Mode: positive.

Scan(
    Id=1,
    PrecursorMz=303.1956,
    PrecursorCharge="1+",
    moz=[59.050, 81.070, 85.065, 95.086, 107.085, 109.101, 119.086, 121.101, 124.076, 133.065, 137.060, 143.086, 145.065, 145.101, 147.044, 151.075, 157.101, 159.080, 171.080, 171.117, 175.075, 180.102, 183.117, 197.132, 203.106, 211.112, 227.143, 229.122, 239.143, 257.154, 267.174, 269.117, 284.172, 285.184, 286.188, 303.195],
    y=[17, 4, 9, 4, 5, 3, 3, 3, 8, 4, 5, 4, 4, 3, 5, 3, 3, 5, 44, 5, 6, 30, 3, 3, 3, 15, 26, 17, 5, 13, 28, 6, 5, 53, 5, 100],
    ion=["C3H7O+", "C6H9+", "C5H9O+", "C7H11+", "C8H11+", "C8H13+", "C9H11+", "", "", "C9H9O+", "C8H9O2+", "C11H11+", "C10H9O+", "C11H13+", "C9H7O2+", "C9H11O2+", "C12H13+", "C11H11O+", "C12H11O+", "C13H15+", "C11H11O2+", "", "C14H15+", "C15H17+", "C13H15O2+", "", "C16H19O+ (loss of C3H8O2)", "C15H17O2+ (loss of C4H10O)", "C17H19O+ (loss of C2H8O2)", "C17H21O2+ (loss of C2H6O)", "C19H23O+ (loss of 2 H2O)", "", "", "C19H25O2+ (loss of H2O)", "", "precursor"]
)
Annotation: C19H27O3+; most likely C19H26O3 as [M+H]+. No structure assigned. Observed at 215 s.
Ranked candidates for C19H26O3 [M+H]+: 18-Nor-4,15-dihydroxyabieta-8,11,13-trien-7-one, CC(C)(O)c1ccc2c(c1)C(=O)CC1C(C)(O)CCCC21C: 13% | none of these: 87%

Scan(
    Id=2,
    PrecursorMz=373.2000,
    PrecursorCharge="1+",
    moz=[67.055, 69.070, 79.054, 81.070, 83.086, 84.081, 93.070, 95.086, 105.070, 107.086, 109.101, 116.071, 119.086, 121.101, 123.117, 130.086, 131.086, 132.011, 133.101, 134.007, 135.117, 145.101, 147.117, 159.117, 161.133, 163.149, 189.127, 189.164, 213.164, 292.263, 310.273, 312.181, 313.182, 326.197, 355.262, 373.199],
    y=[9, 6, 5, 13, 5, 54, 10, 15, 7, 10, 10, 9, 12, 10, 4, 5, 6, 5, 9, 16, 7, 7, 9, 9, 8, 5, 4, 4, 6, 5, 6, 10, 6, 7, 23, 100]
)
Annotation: Fragments with one fitting formula: 163.149 C12H19+, 161.133 C12H17+, 159.117 C12H15+, 147.117 C11H15+, 145.101 C11H13+, 135.117 C10H15+, 133.101 C10H13+, 131.086 C10H11+, 123.117 C9H15+, 119.086 C9H11+, 116.071 C5H10NO2+, 109.101 C8H13+, 107.086 C8H11+, 105.070 C8H9+, 95.086 C7H11+, 93.070 C7H9+, 84.081 C5H10N+, 83.086 C6H11+, 81.070 C6H9+, 79.054 C6H7+, 69.070 C5H9+, 67.055 C5H7+. Often a marker: 84.081 (lysine or pipecolate immonium); isomers are possible. Formula: undetermined. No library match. Observed at 260 s.

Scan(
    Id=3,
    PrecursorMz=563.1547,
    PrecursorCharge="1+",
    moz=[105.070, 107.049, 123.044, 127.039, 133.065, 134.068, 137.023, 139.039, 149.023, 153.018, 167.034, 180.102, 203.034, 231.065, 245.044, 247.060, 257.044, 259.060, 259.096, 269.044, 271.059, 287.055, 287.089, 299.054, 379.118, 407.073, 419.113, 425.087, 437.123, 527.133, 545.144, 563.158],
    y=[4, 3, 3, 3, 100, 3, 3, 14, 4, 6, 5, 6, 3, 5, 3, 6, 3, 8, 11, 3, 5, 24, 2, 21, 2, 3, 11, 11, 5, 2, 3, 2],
    ion=["C8H9+", "", "", "", "C9H9O+", "", "", "C7H7O3+", "C8H5O3+", "C7H5O4+", "C8H7O4+", "", "", "C13H11O4+", "", "C13H11O5+", "", "C14H11O5+", "C15H15O4+", "", "C15H11O5+", "C15H11O6+", "", "C16H11O6+", "", "", "C24H19O7+", "C22H17O9+", "C24H21O8+", "", "", "precursor"]
)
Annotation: C30H27O11+; most likely C30H26O11 as [M+H]+. No structure assigned. Likely class: Flavonoids. Observed at 188 s.

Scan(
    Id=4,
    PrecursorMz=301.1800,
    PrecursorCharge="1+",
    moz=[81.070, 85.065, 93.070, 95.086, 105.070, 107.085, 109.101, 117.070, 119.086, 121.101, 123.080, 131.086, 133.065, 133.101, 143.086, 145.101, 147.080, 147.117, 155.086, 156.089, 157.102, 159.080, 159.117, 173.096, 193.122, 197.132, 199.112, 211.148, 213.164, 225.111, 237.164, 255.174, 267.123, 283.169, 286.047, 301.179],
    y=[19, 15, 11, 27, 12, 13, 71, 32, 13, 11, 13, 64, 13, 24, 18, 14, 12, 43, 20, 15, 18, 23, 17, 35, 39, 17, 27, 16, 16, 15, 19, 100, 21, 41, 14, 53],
    ion=["C6H9+", "C5H9O+", "C7H9+", "C7H11+", "C8H9+", "C8H11+", "C8H13+", "C9H9+", "C9H11+", "", "C8H11O+", "C10H11+", "C9H9O+", "C10H13+", "C11H11+", "C11H13+", "C10H11O+", "C11H15+", "C12H11+", "", "C12H13+", "C11H11O+", "C12H15+", "C12H13O+", "C12H17O2+", "C15H17+", "C14H15O+", "C16H19+ (loss of C3H6O3)", "C16H21+ (loss of C3H4O3)", "", "C18H21+ (loss of CH2O2 + H2O)", "C18H23O+ (loss of CH2O2)", "", "C19H23O2+ (loss of H2O)", "", "precursor"]
)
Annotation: [M+H]+ of C19H24O3; a weak lead is Angustanoic acid G, CC(=O)c1ccc2c(c1)CCC1C(C)(C(=O)O)CCCC21C or something close to it. Likely class: Prenol lipids. Observed at 231 s.
Ranked candidates for C19H24O3 [M+H]+: Angustanoic acid G, CC(=O)c1ccc2c(c1)CCC1C(C)(C(=O)O)CCCC21C: 29% | none of these: 71%

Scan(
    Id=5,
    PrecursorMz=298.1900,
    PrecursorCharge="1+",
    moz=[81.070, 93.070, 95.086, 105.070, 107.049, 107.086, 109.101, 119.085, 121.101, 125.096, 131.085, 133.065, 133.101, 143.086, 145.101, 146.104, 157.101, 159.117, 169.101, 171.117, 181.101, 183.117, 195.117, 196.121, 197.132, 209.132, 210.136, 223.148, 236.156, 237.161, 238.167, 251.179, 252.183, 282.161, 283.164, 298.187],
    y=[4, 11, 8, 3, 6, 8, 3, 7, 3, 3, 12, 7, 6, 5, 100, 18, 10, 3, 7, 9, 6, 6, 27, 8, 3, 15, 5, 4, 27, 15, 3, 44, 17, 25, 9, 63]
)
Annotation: Fragments with one fitting formula: 171.117 C13H15+, 169.101 C13H13+, 157.101 C12H13+, 145.101 C11H13+, 133.101 C10H13+, 131.085 C10H11+, 119.085 C9H11+, 107.086 C8H11+, 95.086 C7H11+, 93.070 C7H9+. Formula: undetermined. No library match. Observed at 227 s.

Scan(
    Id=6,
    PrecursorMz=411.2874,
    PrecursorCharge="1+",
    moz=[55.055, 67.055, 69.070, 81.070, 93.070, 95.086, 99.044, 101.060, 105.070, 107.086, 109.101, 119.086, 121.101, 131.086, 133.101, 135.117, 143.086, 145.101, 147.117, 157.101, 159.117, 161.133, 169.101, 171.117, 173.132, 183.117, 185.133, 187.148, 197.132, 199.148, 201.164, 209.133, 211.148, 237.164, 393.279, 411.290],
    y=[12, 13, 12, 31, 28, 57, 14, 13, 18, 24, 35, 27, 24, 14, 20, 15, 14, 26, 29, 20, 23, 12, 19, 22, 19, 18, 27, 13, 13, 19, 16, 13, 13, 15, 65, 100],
    ion=["C4H7+", "C5H7+", "C5H9+", "C6H9+", "C7H9+", "C7H11+", "C5H7O2+", "C5H9O2+", "C8H9+", "C8H11+", "C8H13+", "C9H11+", "", "C10H11+", "C10H13+", "C10H15+", "C11H11+", "C11H13+", "C11H15+", "C12H13+", "C12H15+", "C12H17+", "C13H13+", "C13H15+", "C13H17+", "C14H15+", "C14H17+", "C14H19+", "C15H17+", "C15H19+", "C15H21+", "C16H17+", "C16H19+", "C18H21+", "C27H37O2+ (loss of H2O)", "precursor"]
)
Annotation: Best ion formula, uncertain: C27H39O3+. Observed at 256 s.

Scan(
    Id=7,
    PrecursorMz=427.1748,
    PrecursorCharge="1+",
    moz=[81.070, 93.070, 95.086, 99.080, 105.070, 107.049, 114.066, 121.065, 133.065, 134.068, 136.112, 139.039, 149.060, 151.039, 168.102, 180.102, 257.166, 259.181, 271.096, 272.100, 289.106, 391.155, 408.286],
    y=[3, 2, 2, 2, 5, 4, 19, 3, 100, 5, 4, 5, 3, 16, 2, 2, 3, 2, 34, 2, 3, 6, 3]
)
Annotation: Fragments with one fitting formula: 105.070 C8H9+. Ranked ion formulas (unconfirmed): C25H23N4O3+ (97% of fragment height). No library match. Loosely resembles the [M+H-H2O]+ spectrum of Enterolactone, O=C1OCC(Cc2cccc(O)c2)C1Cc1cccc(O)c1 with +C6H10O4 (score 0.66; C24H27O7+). Observed at 208 s.

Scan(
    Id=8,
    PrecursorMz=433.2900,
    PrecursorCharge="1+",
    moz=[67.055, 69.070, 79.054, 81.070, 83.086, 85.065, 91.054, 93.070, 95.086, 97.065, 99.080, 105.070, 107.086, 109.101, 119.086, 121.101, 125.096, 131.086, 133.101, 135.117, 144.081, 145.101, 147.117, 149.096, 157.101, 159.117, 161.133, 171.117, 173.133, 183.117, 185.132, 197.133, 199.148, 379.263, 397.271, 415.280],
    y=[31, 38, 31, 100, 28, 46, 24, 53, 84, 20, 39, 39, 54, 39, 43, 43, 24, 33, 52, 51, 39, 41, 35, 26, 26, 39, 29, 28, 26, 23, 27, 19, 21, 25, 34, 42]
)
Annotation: Neutral losses: H2O to 415.280, 2 H2O to 397.271. Ranked ion formulas (unconfirmed): C21H41N2O7+ (100% of fragment height). The first would be C21H40N2O7 as [M+H]+. Assuming C21H41N2O7+: fragments: 415.280 C21H39N2O6+, 397.271 C21H37N2O5+, 199.148 C15H19+, 197.133 C15H17+, 185.132 C14H17+, 183.117 C14H15+, 173.133 C13H17+, 171.117 C13H15+, 161.133 C12H17+, 159.117 C12H15+, 157.101 C12H13+, 149.096 C10H13O+, 147.117 C11H15+, 145.101 C11H13+, 144.081 C10H10N+, 135.117 C10H15+, 133.101 C10H13+, 131.086 C10H11+, 125.096 C8H13O+, 119.086 C9H11+, 109.101 C8H13+, 107.086 C8H11+, 105.070 C8H9+, 99.080 C6H11O+, 97.065 C6H9O+, 95.086 C7H11+, 93.070 C7H9+, 91.054 C7H7+, 85.065 C5H9O+, 83.086 C6H11+, 81.070 C6H9+, 79.054 C6H7+, 69.070 C5H9+, 67.055 C5H7+. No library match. Observed at 254 s.

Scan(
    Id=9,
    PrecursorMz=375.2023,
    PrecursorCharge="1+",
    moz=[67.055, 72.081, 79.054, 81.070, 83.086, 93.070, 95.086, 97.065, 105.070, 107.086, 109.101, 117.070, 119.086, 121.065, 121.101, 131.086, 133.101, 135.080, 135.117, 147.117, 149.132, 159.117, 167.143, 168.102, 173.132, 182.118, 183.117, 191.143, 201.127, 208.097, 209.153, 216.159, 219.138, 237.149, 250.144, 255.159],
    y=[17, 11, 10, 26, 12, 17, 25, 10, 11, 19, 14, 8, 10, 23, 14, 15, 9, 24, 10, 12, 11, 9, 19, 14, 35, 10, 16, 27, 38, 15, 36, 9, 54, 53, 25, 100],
    ion=["C5H7+", "", "C6H7+", "C6H9+", "C6H11+", "C7H9+", "C7H11+", "C6H9O+", "C8H9+", "C8H11+", "C8H13+", "C9H9+", "C9H11+", "C8H9O+", "", "C10H11+", "C10H13+", "C9H11O+", "C10H15+", "C11H15+", "C11H17+", "C12H15+", "C11H19O+", "", "C13H17+", "", "C14H15+", "C13H19O+", "C14H17O+", "", "C13H21O2+", "", "", "C14H21O3+", "", "C14H23O4+"]
)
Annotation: C18H31O8+; most likely C18H30O8 as [M+H]+. No structure assigned. Observed at 210 s.

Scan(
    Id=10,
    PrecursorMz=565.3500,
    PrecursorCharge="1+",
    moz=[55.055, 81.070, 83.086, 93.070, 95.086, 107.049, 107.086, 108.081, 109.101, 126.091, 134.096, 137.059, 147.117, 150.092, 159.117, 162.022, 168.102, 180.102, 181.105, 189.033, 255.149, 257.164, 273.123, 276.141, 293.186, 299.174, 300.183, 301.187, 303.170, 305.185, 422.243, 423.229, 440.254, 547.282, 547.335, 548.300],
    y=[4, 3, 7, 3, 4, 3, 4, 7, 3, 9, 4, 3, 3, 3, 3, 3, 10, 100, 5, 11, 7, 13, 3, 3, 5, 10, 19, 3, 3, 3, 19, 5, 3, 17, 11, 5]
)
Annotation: Fragments with one fitting formula: 108.081 C7H10N+, 83.086 C6H11+. Formula: undetermined. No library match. Observed at 221 s.

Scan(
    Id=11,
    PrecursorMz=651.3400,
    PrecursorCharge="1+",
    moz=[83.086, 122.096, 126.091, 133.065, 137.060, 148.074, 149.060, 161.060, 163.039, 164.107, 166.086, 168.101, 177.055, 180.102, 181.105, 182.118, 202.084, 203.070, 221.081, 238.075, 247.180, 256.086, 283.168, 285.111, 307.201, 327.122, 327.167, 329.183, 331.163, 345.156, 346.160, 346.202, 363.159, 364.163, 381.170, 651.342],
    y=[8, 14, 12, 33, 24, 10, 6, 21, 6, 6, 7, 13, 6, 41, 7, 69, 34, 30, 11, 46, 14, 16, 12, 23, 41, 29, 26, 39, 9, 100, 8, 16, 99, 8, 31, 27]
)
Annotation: Fragments with one fitting formula: 122.096 C8H12N+, 83.086 C6H11+. Formula: undetermined. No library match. Observed at 211 s.

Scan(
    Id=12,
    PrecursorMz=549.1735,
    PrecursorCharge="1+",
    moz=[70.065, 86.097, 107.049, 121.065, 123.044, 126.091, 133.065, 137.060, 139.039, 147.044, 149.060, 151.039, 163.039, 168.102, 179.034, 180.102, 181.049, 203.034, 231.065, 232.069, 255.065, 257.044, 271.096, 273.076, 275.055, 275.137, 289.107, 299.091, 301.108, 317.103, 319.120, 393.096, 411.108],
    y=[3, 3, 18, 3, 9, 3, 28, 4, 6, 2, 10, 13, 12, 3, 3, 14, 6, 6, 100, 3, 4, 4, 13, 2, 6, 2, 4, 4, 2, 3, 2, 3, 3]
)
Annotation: Ranked ion formulas (unconfirmed): C30H29O10+ (94% of fragment height). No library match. Observed at 189 s.

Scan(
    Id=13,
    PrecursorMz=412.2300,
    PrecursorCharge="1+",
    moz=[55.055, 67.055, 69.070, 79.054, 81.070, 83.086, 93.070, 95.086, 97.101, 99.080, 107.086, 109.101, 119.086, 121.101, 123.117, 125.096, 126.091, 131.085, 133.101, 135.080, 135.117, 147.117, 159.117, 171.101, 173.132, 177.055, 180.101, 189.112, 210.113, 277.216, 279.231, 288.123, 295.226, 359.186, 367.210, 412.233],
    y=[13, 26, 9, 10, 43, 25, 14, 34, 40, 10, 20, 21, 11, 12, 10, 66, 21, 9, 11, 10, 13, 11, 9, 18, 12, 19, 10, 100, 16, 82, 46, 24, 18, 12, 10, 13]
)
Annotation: Fragments with one fitting formula: 173.132 C13H17+, 159.117 C12H15+, 147.117 C11H15+, 135.117 C10H15+, 133.101 C10H13+, 131.085 C10H11+, 123.117 C9H15+, 119.086 C9H11+, 109.101 C8H13+, 107.086 C8H11+, 97.101 C7H13+, 95.086 C7H11+, 93.070 C7H9+, 83.086 C6H11+, 81.070 C6H9+, 79.054 C6H7+, 69.070 C5H9+, 67.055 C5H7+, 55.055 C4H7+. Ranked ion formulas (unconfirmed): C21H34NO7+ (95% of fragment height). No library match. Observed at 192 s.

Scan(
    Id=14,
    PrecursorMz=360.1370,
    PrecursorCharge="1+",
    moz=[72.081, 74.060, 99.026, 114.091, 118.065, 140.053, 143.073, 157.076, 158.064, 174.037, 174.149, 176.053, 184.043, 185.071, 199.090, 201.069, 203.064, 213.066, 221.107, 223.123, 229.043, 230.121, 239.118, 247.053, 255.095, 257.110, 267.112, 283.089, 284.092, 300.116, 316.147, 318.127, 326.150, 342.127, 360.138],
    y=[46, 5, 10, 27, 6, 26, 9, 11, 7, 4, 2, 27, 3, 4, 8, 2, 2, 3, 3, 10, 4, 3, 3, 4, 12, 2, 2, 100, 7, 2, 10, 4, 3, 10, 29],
    ion=["C4H10N+", "C3H8NO+", "C5H7S+", "C6H12NO+", "C8H8N+", "C7H10NS+", "", "C10H9N2+", "C7H12NOS+", "C10H8NS+", "", "C10H10NS+", "", "C11H9N2O+", "C9H15N2OS+", "", "", "", "", "C15H15N2+", "", "", "", "C12H11N2O2S+", "C15H15N2S+", "", "", "C16H15N2OS+ (loss of C2H7NO2)", "", "", "C17H22N3OS+ (loss of CO2)", "", "", "C18H20N3O2S+ (loss of H2O)", "precursor"]
)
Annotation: C18H22N3O3S+; most likely C18H21N3O3S as [M+H]+. No structure assigned. Observed at 196 s.

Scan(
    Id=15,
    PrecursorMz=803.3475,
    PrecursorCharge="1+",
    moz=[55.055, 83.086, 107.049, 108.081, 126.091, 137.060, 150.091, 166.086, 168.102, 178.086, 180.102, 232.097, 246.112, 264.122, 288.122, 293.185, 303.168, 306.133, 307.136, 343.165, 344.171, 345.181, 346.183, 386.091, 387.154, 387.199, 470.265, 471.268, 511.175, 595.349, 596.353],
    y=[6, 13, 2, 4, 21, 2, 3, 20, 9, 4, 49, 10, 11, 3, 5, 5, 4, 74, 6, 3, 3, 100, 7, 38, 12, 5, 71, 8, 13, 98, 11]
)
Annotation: Fragments with one fitting formula: 83.086 C6H11+, 55.055 C4H7+. Formula: undetermined. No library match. Observed at 220 s.

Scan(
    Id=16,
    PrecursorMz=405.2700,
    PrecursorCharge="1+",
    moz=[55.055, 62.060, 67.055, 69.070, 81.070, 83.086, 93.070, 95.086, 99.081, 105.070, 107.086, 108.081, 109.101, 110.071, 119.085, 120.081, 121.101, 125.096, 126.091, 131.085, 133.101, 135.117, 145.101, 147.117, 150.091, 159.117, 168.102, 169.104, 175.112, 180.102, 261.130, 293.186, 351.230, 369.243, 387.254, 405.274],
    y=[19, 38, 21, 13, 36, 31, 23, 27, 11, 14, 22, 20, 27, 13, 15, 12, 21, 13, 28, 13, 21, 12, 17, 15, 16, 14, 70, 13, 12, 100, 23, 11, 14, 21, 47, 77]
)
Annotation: Fragments with one fitting formula: 159.117 C12H15+, 147.117 C11H15+, 145.101 C11H13+, 135.117 C10H15+, 133.101 C10H13+, 131.085 C10H11+, 120.081 C8H10N+, 119.085 C9H11+, 109.101 C8H13+, 108.081 C7H10N+, 107.086 C8H11+, 105.070 C8H9+, 95.086 C7H11+, 93.070 C7H9+, 83.086 C6H11+, 81.070 C6H9+, 69.070 C5H9+, 67.055 C5H7+, 62.060 C2H8NO+, 55.055 C4H7+. Formula: undetermined. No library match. Observed at 212 s.

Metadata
Sample origin: Homo sapiens
MS platform: Q Exactive
Preparation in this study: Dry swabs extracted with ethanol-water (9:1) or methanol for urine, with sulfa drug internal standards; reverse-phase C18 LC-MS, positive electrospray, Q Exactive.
Run details: clinical group: healthy; material: feces; method: C18 positive ESI, Q Exactive; extract: ethanol-water (9:1)
Project: Amerindians UrbanizationGradient
MassIVE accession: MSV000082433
